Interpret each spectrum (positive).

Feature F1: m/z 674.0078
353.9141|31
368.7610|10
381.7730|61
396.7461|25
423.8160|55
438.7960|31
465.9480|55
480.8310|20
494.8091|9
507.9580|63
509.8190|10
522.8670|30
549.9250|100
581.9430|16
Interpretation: Reads as inorganic or metal-containing ion. It comes off at 55.9 min.

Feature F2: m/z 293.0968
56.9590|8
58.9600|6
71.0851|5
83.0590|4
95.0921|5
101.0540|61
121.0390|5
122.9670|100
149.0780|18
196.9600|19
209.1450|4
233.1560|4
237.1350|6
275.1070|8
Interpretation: Ion formula C19H14FO2+; adduct and structure open. A better scan would help confirm this. Much of the strong signal is not assigned to this ion. It comes off at 55.9 min.

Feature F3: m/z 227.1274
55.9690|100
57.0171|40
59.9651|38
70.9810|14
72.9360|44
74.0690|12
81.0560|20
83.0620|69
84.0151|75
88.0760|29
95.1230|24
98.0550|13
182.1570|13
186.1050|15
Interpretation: Best ion formula, uncertain: C12H19O4+. A better scan would help confirm this. Much of the strong signal is not assigned to this ion. It comes off at 55.9 min.

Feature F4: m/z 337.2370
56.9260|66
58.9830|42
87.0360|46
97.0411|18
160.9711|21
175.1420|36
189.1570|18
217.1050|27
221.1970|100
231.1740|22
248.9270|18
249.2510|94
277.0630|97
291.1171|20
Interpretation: Best ion formula, uncertain: C20H33O4+. Much of the strong signal is not assigned to this ion. It comes off at 55.9 min.

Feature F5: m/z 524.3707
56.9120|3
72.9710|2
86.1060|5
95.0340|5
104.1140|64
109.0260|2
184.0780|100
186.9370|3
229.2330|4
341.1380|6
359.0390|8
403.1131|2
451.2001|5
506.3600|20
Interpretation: Ion formula C26H55NO7P+; adduct and structure open. Much of the strong signal is not assigned to this ion. It comes off at 55.9 min.

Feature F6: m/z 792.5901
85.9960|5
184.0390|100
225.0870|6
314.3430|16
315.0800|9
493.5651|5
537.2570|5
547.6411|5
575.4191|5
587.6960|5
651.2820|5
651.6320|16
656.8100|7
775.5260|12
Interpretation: A weak lead: PC O-38:6, C46H82NO7P, [M+H]+. It comes off at 55.9 min.
Assigned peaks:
  575.4191 = C35H60O4P+
  225.0870 = C8H18O5P+
  184.0390 = C11H6NO2+

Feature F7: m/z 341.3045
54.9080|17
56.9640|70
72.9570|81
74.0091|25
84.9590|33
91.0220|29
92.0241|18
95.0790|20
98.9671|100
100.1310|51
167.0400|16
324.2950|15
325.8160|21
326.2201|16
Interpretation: Best ion formula, uncertain: C21H41O3+. A better scan would help confirm this. Much of the strong signal is not assigned to this ion. It comes off at 55.9 min.

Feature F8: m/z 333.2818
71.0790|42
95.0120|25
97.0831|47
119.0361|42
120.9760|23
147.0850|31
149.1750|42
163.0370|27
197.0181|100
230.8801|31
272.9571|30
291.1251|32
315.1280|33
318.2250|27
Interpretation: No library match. No confident formula. It comes off at 55.9 min.

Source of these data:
Source: Homo sapiens
Instrument: Orbitrap Eclipse
Method: MS/MS in quadrupole linear ion trap
Material: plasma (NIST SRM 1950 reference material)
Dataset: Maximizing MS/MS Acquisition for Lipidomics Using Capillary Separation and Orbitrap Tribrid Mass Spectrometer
Keywords: lipidomics, nanoLC, tribrid instrument
